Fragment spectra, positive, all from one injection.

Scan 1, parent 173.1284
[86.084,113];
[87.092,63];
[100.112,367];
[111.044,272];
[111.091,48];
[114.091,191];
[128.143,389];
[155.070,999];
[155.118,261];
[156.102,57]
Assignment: Ion C8H17N2O2+, likely [M+H]+ of C8H16N2O2; structure open. Much of the strong signal is not assigned to this ion. Observed at 372 s.

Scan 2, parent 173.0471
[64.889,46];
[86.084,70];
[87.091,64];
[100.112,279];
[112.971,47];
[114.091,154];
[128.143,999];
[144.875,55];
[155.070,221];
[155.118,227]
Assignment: Unassigned. Observed at 163 s.

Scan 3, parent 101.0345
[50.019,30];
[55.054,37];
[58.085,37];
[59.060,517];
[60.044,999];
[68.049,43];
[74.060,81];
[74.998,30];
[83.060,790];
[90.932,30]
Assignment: Ion C3H5N2O2+, likely [M+H]+ of C3H4N2O2; structure open. Much of the strong signal is not assigned to this ion. Observed at 218 s.

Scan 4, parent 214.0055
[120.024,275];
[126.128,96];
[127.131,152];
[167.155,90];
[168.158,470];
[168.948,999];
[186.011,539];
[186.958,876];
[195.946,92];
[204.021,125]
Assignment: Mass differences fit CO to 186.011, C2H7N to 168.948. Observed at 185 s.

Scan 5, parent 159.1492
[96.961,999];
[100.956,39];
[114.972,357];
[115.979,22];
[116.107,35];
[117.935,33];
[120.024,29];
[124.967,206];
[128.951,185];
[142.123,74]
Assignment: Ion C8H19N2O+, likely [M+H]+ of C8H18N2O; structure open. Much of the strong signal is not assigned to this ion. Observed at 252 s.

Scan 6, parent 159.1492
[72.081,206] "C4H10N+ loss of C4H9NO";
[98.096,201] "C6H12N+ loss of C2H7NO";
[114.063,71];
[114.091,129] "C6H12NO+ loss of C2H7N";
[115.095,301];
[115.123,68] "C6H15N2+ loss of C2H4O";
[116.107,662] "C6H14NO+ loss of C2H5N";
[141.110,999];
[141.139,246] "C8H17N2+ loss of H2O";
[142.123,822] "C8H16NO+ loss of NH3"
Assignment: Ion C8H19N2O+, likely [M+H]+ of C8H18N2O; structure open. Observed at 381 s.

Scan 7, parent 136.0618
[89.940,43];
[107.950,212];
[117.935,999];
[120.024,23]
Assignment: Ion formula probably C5H6N5+. Much of the strong signal is not assigned to this ion. Observed at 242 s.

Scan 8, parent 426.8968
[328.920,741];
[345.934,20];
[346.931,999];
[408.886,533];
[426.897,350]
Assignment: Likely inorganic or metal-containing ion. Observed at 461 s.

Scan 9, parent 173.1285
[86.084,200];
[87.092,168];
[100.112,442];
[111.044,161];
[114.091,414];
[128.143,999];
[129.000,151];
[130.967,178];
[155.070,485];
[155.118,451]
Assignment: Ion C8H17N2O2+, likely [M+H]+ of C8H16N2O2; structure open. Much of the strong signal is not assigned to this ion. Observed at 259 s.

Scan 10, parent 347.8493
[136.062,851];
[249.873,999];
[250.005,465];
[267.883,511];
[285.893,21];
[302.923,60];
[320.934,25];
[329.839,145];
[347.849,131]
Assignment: Mass differences fit H2O to 329.839, HPO3 to 267.883, H3PO4 to 249.873. Observed at 458 s.

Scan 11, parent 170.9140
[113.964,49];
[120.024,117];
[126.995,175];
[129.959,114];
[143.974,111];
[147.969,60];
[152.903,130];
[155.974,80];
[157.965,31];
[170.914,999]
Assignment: Mass differences fit H2O to 152.903. Observed at 244 s.

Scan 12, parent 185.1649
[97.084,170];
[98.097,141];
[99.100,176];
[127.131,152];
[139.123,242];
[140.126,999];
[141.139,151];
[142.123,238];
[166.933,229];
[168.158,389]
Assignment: Ion formula probably C10H21N2O+. Much of the strong signal is not assigned to this ion. Observed at 338 s.

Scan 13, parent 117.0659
[55.038,90];
[59.060,153] "C2H7N2+ loss of C2H2O2";
[71.921,69];
[75.055,694] "C2H7N2O+ loss of C2H2O";
[76.039,999] "C2H6NO2+ loss of C2H3N";
[78.024,93];
[78.892,75];
[95.960,90];
[100.112,118];
[104.967,76]
Assignment: Ion formula probably C4H9N2O2+. Observed at 213 s.

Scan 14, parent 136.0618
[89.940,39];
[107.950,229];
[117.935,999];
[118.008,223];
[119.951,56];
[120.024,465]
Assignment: Ion formula probably C5H6N5+. Much of the strong signal is not assigned to this ion. Observed at 212 s.

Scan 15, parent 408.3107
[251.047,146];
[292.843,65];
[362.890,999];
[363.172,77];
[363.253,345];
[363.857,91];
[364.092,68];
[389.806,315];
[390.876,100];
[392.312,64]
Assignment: Ion formula probably C24H42NO4+. Much of the strong signal is not assigned to this ion. Observed at 434 s.

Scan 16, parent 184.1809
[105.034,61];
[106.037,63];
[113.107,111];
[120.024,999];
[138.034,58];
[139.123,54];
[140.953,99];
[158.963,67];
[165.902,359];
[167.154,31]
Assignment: Ion formula probably C10H22N3+. This scan alone may not settle the call. Much of the strong signal is not assigned to this ion. Observed at 190 s.

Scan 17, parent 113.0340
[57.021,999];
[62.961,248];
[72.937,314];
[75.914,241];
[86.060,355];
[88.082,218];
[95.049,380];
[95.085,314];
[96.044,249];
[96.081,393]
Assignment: Ion formula probably C4H5N2O2+. Much of the strong signal is not assigned to this ion. Observed at 221 s.

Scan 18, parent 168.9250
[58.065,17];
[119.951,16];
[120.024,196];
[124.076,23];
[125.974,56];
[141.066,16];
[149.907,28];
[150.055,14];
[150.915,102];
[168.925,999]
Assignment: Likely inorganic or metal-containing ion. This scan alone may not settle the call. Observed at 300 s.

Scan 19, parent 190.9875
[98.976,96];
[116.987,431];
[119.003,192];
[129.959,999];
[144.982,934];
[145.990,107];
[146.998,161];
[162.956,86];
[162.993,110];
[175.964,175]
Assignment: Reads as iron adduct ion (FeC4H9NO4+). Observed at 159 s.

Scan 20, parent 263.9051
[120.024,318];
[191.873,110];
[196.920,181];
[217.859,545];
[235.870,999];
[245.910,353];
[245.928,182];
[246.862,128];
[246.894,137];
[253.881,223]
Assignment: Likely inorganic or metal-containing ion. Observed at 122 s.

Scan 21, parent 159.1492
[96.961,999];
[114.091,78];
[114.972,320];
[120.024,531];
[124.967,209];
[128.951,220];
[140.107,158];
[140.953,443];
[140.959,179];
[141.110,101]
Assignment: Ion C8H19N2O+, likely [M+H]+ of C8H18N2O; structure open. Much of the strong signal is not assigned to this ion. Observed at 189 s.

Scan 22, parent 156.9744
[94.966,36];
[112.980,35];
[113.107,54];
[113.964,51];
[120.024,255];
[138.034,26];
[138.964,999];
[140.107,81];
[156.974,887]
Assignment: Mass differences fit H2O to 138.964. Observed at 202 s.

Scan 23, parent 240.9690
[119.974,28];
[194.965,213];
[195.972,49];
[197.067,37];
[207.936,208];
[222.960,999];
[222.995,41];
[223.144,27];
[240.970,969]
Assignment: Likely inorganic or metal-containing ion. Observed at 138 s.

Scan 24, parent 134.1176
[56.014,27];
[56.913,29];
[56.997,26];
[72.081,311] "C4H10N+ loss of C2H6O2";
[77.069,28];
[83.996,31];
[85.038,26];
[87.076,32];
[106.008,132];
[116.107,999] "C6H14NO+ loss of H2O"
Assignment: Ion C6H16NO2+, likely [M+H]+ of C6H15NO2; structure open. Class: Organonitrogen compounds. This scan alone may not settle the call. Observed at 175 s.

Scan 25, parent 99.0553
[51.081,52];
[58.980,66];
[60.064,61];
[72.044,716] "C3H6NO+ loss of HCN";
[74.107,68];
[80.993,774];
[81.045,999] "C4H5N2+ loss of H2O";
[81.070,134];
[90.913,55];
[95.054,60]
Assignment: Ion formula probably C4H7N2O+. The call may need more than this one scan. Observed at 196 s.
Chance of each structure for C4H6N2O [M+H]+: 1H-imidazol-5-ylmethanol, OCc1cnc[nH]1, p=0.11; none of these, p=0.89

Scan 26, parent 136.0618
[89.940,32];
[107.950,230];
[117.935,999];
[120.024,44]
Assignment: Ion formula probably C5H6N5+. Much of the strong signal is not assigned to this ion. Observed at 311 s.

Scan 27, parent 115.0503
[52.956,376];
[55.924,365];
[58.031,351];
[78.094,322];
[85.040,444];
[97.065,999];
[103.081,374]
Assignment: Ion formula probably C4H7N2O2+. Much of the strong signal is not assigned to this ion. Observed at 123 s.

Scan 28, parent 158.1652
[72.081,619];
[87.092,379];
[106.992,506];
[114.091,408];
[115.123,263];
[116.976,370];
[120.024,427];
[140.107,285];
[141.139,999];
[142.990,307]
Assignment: Ion C8H20N3+, likely [M+H]+ of C8H19N3; structure open. Much of the strong signal is not assigned to this ion. Observed at 242 s.

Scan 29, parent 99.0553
[62.890,58];
[64.025,61];
[71.049,213];
[72.044,999] "C3H6NO+ loss of HCN";
[80.993,694];
[81.045,569] "C4H5N2+ loss of H2O";
[81.070,170];
[83.924,64]
Assignment: Ion C4H7N2O+, likely [M+H]+ of C4H6N2O; structure open. Observed at 236 s.

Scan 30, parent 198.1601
[111.092,142] "C6H11N2+ loss of C4H9NO";
[119.974,57];
[144.035,116];
[154.134,98] "C8H16N3+ loss of C2H4O";
[169.930,363];
[170.914,55];
[180.011,41];
[180.150,999] "C10H18N3+ loss of H2O";
[193.929,43];
[195.946,124]
Assignment: Ion formula probably C10H20N3O+. The call may need more than this one scan. Observed at 154 s.

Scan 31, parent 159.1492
[72.081,228] "C4H10N+ loss of C4H9NO";
[98.096,341] "C6H12N+ loss of C2H7NO";
[114.063,77];
[114.091,103] "C6H12NO+ loss of C2H7N";
[115.095,333];
[115.123,132] "C6H15N2+ loss of C2H4O";
[116.107,785] "C6H14NO+ loss of C2H5N";
[141.110,999];
[141.139,400] "C8H17N2+ loss of H2O";
[142.123,823] "C8H16NO+ loss of NH3"
Assignment: Ion C8H19N2O+, likely [M+H]+ of C8H18N2O; structure open. Observed at 416 s.

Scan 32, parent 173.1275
[86.084,251];
[87.092,344] "C4H11N2+ loss of C4H6O2";
[100.112,264] "C6H14N+ loss of C2H3NO2";
[113.963,202];
[114.091,656] "C6H12NO+ loss of C2H5NO";
[128.143,675];
[130.966,241];
[131.950,191];
[155.070,472];
[155.118,999] "C8H15N2O+ loss of H2O"
Assignment: Ion C8H17N2O2+, likely [M+H]+ of C8H16N2O2; structure open. Observed at 132 s.

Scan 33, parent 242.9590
[55.935,38];
[181.930,360];
[196.954,999] "C8H5S3+ loss of CH2O2";
[197.901,46];
[197.961,53];
[198.969,153];
[214.965,127] "C8H7OS3+ loss of CO";
[225.978,34];
[227.273,31];
[227.935,369]
Assignment: Ion formula probably C9H7O2S3+. Observed at 160 s.

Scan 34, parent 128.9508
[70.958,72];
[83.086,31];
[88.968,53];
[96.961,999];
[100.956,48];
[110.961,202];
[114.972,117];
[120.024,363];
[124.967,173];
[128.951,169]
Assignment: Likely inorganic or metal-containing ion. Observed at 304 s.

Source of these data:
Source given for the study: environmental samples
Acquired on: LTQ Orbitrap Velos Pro
Material: stream water
Microcosm type: biotic
Time: day 0
Health: hydraulic fracturing unimpacted
Setting: West Elk stream
Treatment: DBNPA biocide
Project: The impacts of the biocide 2-2-dibromo-3-nitrilopropionamide on microbial community structure and degradation potential in streams impacted by hydraulic fracturing activity
Tags: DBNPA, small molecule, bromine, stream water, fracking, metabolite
